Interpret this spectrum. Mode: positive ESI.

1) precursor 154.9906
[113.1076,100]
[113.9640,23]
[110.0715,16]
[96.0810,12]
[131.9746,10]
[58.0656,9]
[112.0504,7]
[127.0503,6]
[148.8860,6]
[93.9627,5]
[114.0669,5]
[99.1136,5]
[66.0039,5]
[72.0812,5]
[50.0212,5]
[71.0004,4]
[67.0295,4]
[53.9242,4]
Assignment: Likely inorganic or metal-containing ion. This scan alone may not settle the call. Confidence 0.78. Retention 387 s.

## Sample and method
Species: Homo sapiens
MS platform: Q Exactive
Sample metadata: material: serum
Project: U19 T1000 Serum Untargeted Metabolomics
Keywords: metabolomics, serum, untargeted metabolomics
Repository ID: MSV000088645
